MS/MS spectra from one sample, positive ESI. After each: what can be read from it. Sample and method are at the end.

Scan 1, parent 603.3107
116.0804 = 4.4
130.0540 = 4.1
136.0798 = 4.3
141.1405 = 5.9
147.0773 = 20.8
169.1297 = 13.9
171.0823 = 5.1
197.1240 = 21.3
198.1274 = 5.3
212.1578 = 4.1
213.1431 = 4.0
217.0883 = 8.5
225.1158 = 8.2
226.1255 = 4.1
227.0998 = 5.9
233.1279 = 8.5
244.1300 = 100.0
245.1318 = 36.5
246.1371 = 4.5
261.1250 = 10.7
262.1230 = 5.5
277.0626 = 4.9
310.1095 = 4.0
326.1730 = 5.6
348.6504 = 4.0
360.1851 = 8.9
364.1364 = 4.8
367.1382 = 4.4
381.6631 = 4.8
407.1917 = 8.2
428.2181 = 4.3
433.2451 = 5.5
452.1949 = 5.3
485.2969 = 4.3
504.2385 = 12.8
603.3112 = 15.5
Tentative composition C29H43N6O8+. This scan alone may not settle the call. Elutes at 120 s.
Chance of each structure for C29H42N6O8 [M+H]+: CC(C)C(N)C(=O)N1CCCC1C(=O)NC(Cc1ccc(O)cc1)C(=O)N1CCCC1C(=O)NC(CCC(N)=O)C(=O)O: 26% | other: 74%
Peak assignments: m/z 141.1405 C8H17N2+ | m/z 147.0773 C5H11N2O3+ | m/z 197.1240 C5H17N4O4+ | m/z 225.1158 C13H13N4+ | m/z 227.0998 C5H15N4O6+ | m/z 233.1279 C13H17N2O2+ | m/z 244.1300 C10H18N3O4+ | m/z 262.1230 C18H16NO+ | m/z 360.1851 C14H26N5O6+ | m/z 364.1364 C18H22NO7+ | m/z 504.2385 C25H34N3O8+ (loss of C4H9N3) | m/z 603.3112 C29H43N6O8+ precursor

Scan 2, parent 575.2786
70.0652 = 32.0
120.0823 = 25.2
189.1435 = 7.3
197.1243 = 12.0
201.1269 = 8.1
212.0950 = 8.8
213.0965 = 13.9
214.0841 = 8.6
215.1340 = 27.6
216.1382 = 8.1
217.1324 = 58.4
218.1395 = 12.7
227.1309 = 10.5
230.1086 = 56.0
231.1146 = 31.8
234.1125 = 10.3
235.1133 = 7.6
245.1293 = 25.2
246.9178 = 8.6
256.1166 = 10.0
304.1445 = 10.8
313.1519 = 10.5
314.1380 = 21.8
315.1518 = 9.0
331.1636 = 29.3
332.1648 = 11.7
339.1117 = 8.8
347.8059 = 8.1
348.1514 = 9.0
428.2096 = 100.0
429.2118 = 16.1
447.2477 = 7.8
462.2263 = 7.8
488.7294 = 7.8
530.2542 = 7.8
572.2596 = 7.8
Tentatively NC(=O)CCC(NC(=O)C1CCCN1C(=O)C1CCCN1C(=O)C(N)Cc1ccccc1)C(=O)NC(CO)C(=O)O or a related isomer (C27H38N6O8, [M+H]+). This scan alone may not settle the call. Elutes at 122 s.
Chance of each structure for C27H38N6O8 [M+H]+: NC(=O)CCC(NC(=O)C1CCCN1C(=O)C1CCCN1C(=O)C(N)Cc1ccccc1)C(=O)NC(CO)C(=O)O: 64% | other: 36%
Peak assignments: m/z 70.0652 C4H8N+ | m/z 120.0823 C8H10N+ | m/z 197.1243 C5H17N4O4+ | m/z 201.1269 C14H17O+ | m/z 217.1324 C13H17N2O+ | m/z 227.1309 C13H15N4+ | m/z 234.1125 C13H16NO3+ | m/z 245.1293 C14H17N2O2+ | m/z 339.1117 C17H15N4O4+ | m/z 462.2263 C23H32N3O7+

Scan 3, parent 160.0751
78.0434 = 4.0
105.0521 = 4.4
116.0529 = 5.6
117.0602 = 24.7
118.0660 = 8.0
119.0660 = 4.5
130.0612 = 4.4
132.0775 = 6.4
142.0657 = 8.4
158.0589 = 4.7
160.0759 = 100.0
Tentative composition C10H10NO+. This scan alone may not settle the call. Elutes at 118 s.

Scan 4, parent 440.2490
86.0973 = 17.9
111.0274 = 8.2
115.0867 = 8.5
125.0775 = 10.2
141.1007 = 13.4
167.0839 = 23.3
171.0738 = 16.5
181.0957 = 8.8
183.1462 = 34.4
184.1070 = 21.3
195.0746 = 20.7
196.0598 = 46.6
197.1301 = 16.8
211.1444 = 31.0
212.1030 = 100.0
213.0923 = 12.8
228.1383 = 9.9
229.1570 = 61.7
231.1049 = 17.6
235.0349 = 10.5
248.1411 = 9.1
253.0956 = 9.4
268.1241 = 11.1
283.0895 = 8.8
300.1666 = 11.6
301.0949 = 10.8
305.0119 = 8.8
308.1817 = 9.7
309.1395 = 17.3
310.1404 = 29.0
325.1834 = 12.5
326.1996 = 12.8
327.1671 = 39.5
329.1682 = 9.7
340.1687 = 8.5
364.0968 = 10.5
Ion C20H34N5O6+, likely [M+H]+ of C20H33N5O6; structure open. This scan alone may not settle the call. Elutes at 118 s.
Chance of each structure for C20H33N5O6 [M+H]+: CCC(C)C(N)C(=O)N1CCCC1C(=O)NC(CC(N)=O)C(=O)N1CCCC1C(=O)O (in silico): 5% | CC(C)CC(N)C(=O)N1CCCC1C(=O)NC(CC(N)=O)C(=O)N1CCCC1C(=O)O (in silico): 5% | other: 90%
Peak assignments: m/z 86.0973 C5H12N+ | m/z 111.0274 C2H7O5+ | m/z 115.0867 C5H11N2O+ | m/z 167.0839 C13H11+ | m/z 184.1070 C8H14N3O2+ | m/z 211.1444 C11H19N2O2+ | m/z 212.1030 C9H14N3O3+ | m/z 213.0923 C14H13O2+ | m/z 228.1383 C15H18NO+ | m/z 235.0349 C10H7N2O5+ | m/z 253.0956 C10H13N4O4+ | m/z 268.1241 C7H18N5O6+ | m/z 283.0895 C12H15N2O6+ | m/z 300.1666 C12H22N5O4+ | m/z 308.1817 C12H26N3O6+ | m/z 325.1834 C15H25N4O4+ | m/z 329.1682 C15H25N2O6+ | m/z 340.1687 C19H22N3O3+

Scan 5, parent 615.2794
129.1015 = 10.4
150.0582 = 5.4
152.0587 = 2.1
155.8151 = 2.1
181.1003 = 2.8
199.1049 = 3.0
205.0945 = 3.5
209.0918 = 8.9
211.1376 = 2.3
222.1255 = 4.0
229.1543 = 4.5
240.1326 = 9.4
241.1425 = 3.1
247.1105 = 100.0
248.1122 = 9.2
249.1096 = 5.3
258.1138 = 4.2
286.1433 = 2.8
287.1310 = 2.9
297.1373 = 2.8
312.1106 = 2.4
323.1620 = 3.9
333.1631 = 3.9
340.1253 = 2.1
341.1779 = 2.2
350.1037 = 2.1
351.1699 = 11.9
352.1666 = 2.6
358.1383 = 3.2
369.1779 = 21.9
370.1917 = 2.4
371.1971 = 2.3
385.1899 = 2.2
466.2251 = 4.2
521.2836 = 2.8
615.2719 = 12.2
Ion C26H43N6O9S+, likely [M+H]+ of C26H42N6O9S; structure open. Class: Polypeptides. Elutes at 116 s.
Chance of each structure for C26H42N6O9S [M+H]+: CSCCC(NC(=O)C1CCCN1C(=O)C(CCC(=O)O)NC(=O)C(CCCCN)NC(=O)C1CCC(=O)N1)C(=O)O (in silico): 23% | other: 77%
Peak assignments: m/z 129.1015 C6H13N2O+ | m/z 150.0582 C5H12NO2S+ | m/z 209.0918 C10H13N2O3+ | m/z 229.1543 C11H21N2O3+

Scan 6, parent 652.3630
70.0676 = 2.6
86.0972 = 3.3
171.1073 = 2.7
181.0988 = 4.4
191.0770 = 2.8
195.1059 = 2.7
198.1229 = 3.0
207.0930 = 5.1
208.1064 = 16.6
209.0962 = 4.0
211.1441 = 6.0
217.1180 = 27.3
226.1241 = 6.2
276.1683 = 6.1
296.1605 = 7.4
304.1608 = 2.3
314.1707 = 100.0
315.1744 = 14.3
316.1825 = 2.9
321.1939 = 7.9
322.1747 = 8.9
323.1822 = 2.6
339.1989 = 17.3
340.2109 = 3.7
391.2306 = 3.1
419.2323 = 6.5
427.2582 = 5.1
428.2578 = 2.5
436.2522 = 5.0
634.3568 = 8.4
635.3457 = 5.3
Ion C30H50N7O9+, likely [M+H]+ of C30H49N7O9; structure open. Class: Polypeptides. Elutes at 122 s.
Chance of each structure for C30H49N7O9 [M+H]+: CC(C)CC(NC(=O)C1CCCN1C(=O)C(N)CCC(N)=O)C(=O)N1CCCC1C(=O)N1CCCC1C(=O)NC(C(=O)O)C(C)O (in silico): 13% | other: 87%
Peak assignments: m/z 181.0988 C9H13N2O2+ | m/z 207.0930 C14H11N2+ | m/z 209.0962 C15H13O+ | m/z 211.1441 C11H19N2O2+ | m/z 634.3568 C30H48N7O8+ (loss of H2O) | m/z 635.3457 C30H47N6O9+ (loss of NH3)

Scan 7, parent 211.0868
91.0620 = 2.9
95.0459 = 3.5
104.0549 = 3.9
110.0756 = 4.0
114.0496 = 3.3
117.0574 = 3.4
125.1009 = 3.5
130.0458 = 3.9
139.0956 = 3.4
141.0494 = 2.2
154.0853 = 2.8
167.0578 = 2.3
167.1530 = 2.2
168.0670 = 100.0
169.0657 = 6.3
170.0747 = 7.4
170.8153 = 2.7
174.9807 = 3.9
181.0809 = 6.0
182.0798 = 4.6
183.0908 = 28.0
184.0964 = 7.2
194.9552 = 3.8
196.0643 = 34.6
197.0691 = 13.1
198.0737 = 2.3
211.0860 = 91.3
Likely Pyocyanin, C[n+]1c2ccccc2nc2c([O-])cccc21 (C13H10N2O, [M+H]+). Class: Diazanaphthalenes. Elutes at 101 s.
Chance of each structure for C13H10N2O [M+H]+: Pyocyanin, C[n+]1c2ccccc2nc2c([O-])cccc21: 88% | other: 12%
Peak assignments: m/z 169.0657 C12H9O+ (loss of CH2N2) | m/z 183.0908 C12H11N2+ (loss of CO) | m/z 211.0860 C13H11N2O+ precursor

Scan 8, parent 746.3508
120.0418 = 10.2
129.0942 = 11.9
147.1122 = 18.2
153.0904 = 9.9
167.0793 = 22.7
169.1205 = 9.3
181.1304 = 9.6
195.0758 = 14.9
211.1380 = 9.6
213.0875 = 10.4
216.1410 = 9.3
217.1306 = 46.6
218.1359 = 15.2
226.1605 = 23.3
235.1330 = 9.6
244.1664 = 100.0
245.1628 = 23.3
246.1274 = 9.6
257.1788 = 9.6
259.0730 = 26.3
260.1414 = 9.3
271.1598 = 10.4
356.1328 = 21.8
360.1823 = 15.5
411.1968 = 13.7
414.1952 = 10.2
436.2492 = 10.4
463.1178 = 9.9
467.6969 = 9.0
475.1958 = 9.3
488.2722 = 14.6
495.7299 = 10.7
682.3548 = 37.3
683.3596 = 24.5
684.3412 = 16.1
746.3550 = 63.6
Ion C35H52N7O9S+, likely [M+H]+ of C35H51N7O9S; structure open. This scan alone may not settle the call. Elutes at 134 s.
Chance of each structure for C35H51N7O9S [M+H]+: CS(=O)CCC(NC(=O)C1CCC(=O)N1)C(=O)N1CCCC1C(=O)NC(Cc1ccccc1)C(=O)N1CCCC1C(=O)NC(CCCCN)C(=O)O (in silico): 14% | other: 86%
Peak assignments: m/z 147.1122 C6H15N2O2+ | m/z 181.1304 C5H17N4O3+ | m/z 195.0758 C9H11N2O3+ | m/z 216.1410 C11H22NOS+ | m/z 217.1306 C8H17N4O3+ | m/z 244.1664 C11H22N3O3+ | m/z 746.3550 C35H52N7O9S+ precursor

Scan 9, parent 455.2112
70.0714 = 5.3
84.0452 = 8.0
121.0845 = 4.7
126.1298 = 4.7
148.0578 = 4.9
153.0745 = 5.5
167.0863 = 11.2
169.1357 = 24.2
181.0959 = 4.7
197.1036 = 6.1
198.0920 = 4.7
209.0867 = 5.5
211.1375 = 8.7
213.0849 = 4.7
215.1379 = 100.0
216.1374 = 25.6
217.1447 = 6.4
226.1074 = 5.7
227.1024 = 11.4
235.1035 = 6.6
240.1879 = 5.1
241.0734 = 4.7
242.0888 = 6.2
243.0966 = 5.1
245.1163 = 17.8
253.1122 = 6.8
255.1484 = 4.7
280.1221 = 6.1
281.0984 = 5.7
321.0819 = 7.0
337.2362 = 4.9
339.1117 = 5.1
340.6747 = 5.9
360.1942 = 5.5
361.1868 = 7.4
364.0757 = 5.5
Ion C20H31N4O8+, likely [M+H]+ of C20H30N4O8; structure open. This scan alone may not settle the call. Elutes at 122 s.
Chance of each structure for C20H30N4O8 [M+H]+: CC(C)C(NC(=O)C1CCCN1C(=O)C(CCC(=O)O)NC(=O)C1CCC(=O)N1)C(=O)O (in silico): 16% | other: 84%
Peak assignments: m/z 84.0452 C4H6NO+ | m/z 167.0863 C13H11+ | m/z 181.0959 C9H13N2O2+ | m/z 198.0920 C13H12NO+ | m/z 209.0867 C5H13N4O5+ | m/z 215.1379 C10H19N2O3+ | m/z 216.1374 C14H18NO+ | m/z 226.1074 C11H16NO4+ | m/z 227.1024 C10H15N2O4+ | m/z 235.1035 C7H15N4O5+ | m/z 242.0888 C7H16NO8+ | m/z 243.0966 C10H15N2O5+ | m/z 245.1163 C15H17O3+ | m/z 253.1122 C7H17N4O6+ | m/z 255.1484 C16H19N2O+ | m/z 281.0984 C9H17N2O8+ | m/z 339.1117 C17H15N4O4+ | m/z 360.1942 C19H26N3O4+ (loss of CH5NO4)

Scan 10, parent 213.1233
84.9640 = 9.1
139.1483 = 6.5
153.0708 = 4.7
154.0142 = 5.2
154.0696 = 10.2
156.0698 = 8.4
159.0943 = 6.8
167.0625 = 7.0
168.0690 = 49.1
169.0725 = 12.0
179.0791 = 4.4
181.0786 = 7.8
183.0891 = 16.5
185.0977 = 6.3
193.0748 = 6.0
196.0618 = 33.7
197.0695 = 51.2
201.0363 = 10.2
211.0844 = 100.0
Tentative composition C10H17N2O3+. Some main peaks are unassigned, so the spectrum may be mixed. Elutes at 116 s.

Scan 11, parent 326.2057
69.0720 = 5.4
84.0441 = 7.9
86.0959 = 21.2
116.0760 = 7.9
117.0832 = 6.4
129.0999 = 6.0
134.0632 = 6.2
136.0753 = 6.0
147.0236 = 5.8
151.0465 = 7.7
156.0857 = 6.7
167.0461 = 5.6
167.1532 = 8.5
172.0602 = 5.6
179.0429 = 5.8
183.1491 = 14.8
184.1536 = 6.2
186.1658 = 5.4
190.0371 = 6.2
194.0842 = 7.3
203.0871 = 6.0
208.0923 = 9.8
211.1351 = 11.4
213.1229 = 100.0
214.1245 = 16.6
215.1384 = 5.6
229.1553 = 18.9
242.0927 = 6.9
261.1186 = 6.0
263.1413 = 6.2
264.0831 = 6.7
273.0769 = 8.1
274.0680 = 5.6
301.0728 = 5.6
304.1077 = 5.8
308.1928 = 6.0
Ion C16H28N3O4+, likely [M+H]+ of C16H27N3O4; structure open. This scan alone may not settle the call. Elutes at 115 s.
Chance of each structure for C16H27N3O4 [M+H]+: Ile-Pro-Pro, CCC(C)C(N)C(=O)N1CCCC1C(=O)N1CCCC1C(=O)O: 25% | Leu-Pro-Pro, CC(C)CC(N)C(=O)N1CCCC1C(=O)N1CCCC1C(=O)O: 23% | Pro-Ile-Pro, CCC(C)C(NC(=O)C1CCCN1)C(=O)N1CCCC1C(=O)O: 3% | other: 49%
Peak assignments: m/z 84.0441 C4H6NO+ | m/z 86.0959 C5H12N+ | m/z 136.0753 C8H10NO+ | m/z 167.0461 C7H7N2O3+ | m/z 167.1532 C10H19N2+ | m/z 172.0602 C7H10NO4+ | m/z 179.0429 C8H7N2O3+ | m/z 183.1491 C10H19N2O+ | m/z 213.1229 C10H17N2O3+ | m/z 215.1384 C10H19N2O3+ | m/z 229.1553 C11H21N2O3+ (loss of C5H7NO) | m/z 263.1413 C14H19N2O3+ (loss of C2H9NO)

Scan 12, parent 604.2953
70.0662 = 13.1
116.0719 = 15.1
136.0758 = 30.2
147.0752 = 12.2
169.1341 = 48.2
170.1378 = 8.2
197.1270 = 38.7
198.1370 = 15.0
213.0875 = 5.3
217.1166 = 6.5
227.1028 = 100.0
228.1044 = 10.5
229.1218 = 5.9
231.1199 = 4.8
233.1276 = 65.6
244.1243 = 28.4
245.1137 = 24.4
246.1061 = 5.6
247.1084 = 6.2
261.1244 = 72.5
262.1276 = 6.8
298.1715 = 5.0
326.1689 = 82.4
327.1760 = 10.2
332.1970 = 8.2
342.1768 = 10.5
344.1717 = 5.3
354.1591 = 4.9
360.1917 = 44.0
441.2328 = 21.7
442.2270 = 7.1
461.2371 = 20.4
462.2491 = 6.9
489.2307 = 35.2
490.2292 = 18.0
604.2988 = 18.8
[M+H]+ of C29H41N5O9; probably beta-casochemotide-1, CC(C)C(NC(=O)C1CCCN1C(=O)C(N)Cc1ccc(O)cc1)C(=O)NC(CCC(=O)O)C(=O)N1CCCC1C(=O)O or a near isomer. Class: Polypeptides. Elutes at 132 s.
Chance of each structure for C29H41N5O9 [M+H]+: beta-casochemotide-1, CC(C)C(NC(=O)C1CCCN1C(=O)C(N)Cc1ccc(O)cc1)C(=O)NC(CCC(=O)O)C(=O)N1CCCC1C(=O)O: 72% | other: 28%
Peak assignments: m/z 70.0662 C4H8N+ | m/z 116.0719 C5H10NO2+ | m/z 136.0758 C8H10NO+ | m/z 169.1341 C9H17N2O+ | m/z 213.0875 C9H13N2O4+ | m/z 227.1028 C10H15N2O4+ | m/z 229.1218 C15H17O2+ | m/z 231.1199 C11H19O5+ | m/z 233.1276 C13H17N2O2+ | m/z 244.1243 C5H18N5O6+ | m/z 245.1137 C10H17N2O5+ | m/z 247.1084 C13H15N2O3+ | m/z 298.1715 C9H24N5O6+ | m/z 461.2371 C23H33N4O6+ | m/z 489.2307 C24H33N4O7+ | m/z 604.2988 C29H42N5O9+ precursor

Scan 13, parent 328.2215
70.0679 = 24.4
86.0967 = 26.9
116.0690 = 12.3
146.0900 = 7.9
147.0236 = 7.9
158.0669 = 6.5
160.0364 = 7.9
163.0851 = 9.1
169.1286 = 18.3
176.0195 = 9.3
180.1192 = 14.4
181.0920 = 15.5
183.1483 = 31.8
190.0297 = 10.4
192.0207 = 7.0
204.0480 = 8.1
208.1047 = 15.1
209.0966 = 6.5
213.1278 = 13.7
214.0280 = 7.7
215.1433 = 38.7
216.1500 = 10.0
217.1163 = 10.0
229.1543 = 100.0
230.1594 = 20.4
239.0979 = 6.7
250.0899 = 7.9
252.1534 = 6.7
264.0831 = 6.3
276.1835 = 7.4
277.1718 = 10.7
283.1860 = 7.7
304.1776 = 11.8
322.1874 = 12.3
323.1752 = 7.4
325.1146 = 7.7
Ion C16H30N3O4+, likely [M+H]+ of C16H29N3O4; structure open. Elutes at 126 s.
Chance of each structure for C16H29N3O4 [M+H]+: CCC(C)C(NC(=O)C1CCCN1C(=O)C(N)C(C)C)C(=O)O: 22% | Diprotin B, CC(C)CC(NC(=O)C1CCCN1C(=O)C(N)C(C)C)C(=O)O: 14% | Ile-Pro-Val, CCC(C)C(N)C(=O)N1CCCC1C(=O)NC(C(=O)O)C(C)C: 8% | other: 56%
Peak assignments: m/z 86.0967 C5H12N+ | m/z 116.0690 C5H10NO2+ | m/z 160.0364 C4H6N3O4+ | m/z 163.0851 C9H11N2O+ | m/z 183.1483 C10H19N2O+ | m/z 213.1278 C15H17O+ | m/z 215.1433 C15H19O+ | m/z 216.1500 C13H18N3+ | m/z 217.1163 C9H17N2O4+ | m/z 229.1543 C11H21N2O3+ (loss of C5H9NO)

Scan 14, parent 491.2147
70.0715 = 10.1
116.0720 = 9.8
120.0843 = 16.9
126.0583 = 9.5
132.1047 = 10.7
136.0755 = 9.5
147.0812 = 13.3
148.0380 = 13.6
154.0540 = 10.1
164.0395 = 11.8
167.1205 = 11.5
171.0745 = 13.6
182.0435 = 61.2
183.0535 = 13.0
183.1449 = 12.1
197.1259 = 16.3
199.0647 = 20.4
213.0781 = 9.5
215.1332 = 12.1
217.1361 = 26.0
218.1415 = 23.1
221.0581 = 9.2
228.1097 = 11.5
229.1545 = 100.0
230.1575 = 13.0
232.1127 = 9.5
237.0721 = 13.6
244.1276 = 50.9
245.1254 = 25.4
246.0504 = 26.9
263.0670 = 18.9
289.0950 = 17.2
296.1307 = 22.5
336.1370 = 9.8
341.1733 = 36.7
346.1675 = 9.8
Ion C20H35N4O8S+, likely [M+H]+ of C20H34N4O8S; structure open. This scan alone may not settle the call. Elutes at 114 s.
Peak assignments: m/z 116.0720 C5H10NO2+ | m/z 120.0843 C5H14NS+ | m/z 136.0755 C8H10NO+ | m/z 147.0812 C10H11O+ | m/z 154.0540 C4H12NO3S+ | m/z 171.0745 C7H11N2O3+ | m/z 182.0435 C8H8NO4+ | m/z 197.1259 C5H17N4O4+ | m/z 215.1332 C9H19N4S+ | m/z 217.1361 C10H21N2OS+ | m/z 228.1097 C7H18NO7+ | m/z 229.1545 C11H21N2O3+ | m/z 244.1276 C10H18N3O4+ | m/z 245.1254 C9H17N4O4+ | m/z 246.0504 C11H8N3O4+ | m/z 336.1370 C12H22N3O8+

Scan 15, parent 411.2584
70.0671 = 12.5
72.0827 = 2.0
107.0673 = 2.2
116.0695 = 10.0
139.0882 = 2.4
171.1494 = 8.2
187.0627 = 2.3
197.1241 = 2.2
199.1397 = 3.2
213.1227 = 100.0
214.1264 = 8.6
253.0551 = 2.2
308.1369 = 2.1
[M+H]+ of C20H34N4O5; probably CC(C)C(N)C(=O)NC(C(=O)N1CCCC1C(=O)N1CCCC1C(=O)O)C(C)C or a near isomer. Class: Polypeptides. Elutes at 115 s.
Chance of each structure for C20H34N4O5 [M+H]+: CC(C)C(N)C(=O)NC(C(=O)N1CCCC1C(=O)N1CCCC1C(=O)O)C(C)C: 73% | other: 27%
Peak assignments: m/z 116.0695 C5H10NO2+ | m/z 171.1494 C9H19N2O+ | m/z 213.1227 C10H17N2O3+

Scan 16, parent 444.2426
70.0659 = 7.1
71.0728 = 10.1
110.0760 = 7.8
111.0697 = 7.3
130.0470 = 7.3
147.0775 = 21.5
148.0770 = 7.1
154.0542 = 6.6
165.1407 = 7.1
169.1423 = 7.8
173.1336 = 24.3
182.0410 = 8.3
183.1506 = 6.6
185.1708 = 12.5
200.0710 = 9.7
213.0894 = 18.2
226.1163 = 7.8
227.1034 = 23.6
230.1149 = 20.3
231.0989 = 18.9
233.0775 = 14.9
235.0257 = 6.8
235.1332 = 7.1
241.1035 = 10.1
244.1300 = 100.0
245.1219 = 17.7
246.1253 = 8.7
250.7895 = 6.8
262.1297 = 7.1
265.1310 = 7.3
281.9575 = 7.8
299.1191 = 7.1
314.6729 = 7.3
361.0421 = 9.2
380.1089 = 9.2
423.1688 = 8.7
Ion C19H34N5O7+, likely [M+H]+ of C19H33N5O7; structure open. This scan alone may not settle the call. Elutes at 112 s.
Chance of each structure for C19H33N5O7 [M+H]+: CC(C)C(NC(=O)C(N)C(C)O)C(=O)N1CCCC1C(=O)NC(CCC(N)=O)C(=O)O (in silico): 6% | CCC(C)C(NC(=O)C(N)CO)C(=O)N1CCCC1C(=O)NC(CCC(N)=O)C(=O)O (in silico): 4% | other: 90%
Peak assignments: m/z 70.0659 C4H8N+ | m/z 147.0775 C5H11N2O3+ | m/z 148.0770 C9H10NO+ | m/z 173.1336 C13H17+ | m/z 182.0410 C3H8N3O6+ | m/z 183.1506 C10H19N2O+ | m/z 200.0710 C12H10NO2+ | m/z 227.1034 C10H15N2O4+ | m/z 233.0775 C8H13N2O6+ | m/z 235.1332 C14H19O3+ | m/z 244.1300 C10H18N3O4+ | m/z 245.1219 C9H17N4O4+ | m/z 262.1297 C11H20NO6+

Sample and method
Organism or sample type: Pseudomonas aeruginosa
Instrument: microTOF LC
Sample: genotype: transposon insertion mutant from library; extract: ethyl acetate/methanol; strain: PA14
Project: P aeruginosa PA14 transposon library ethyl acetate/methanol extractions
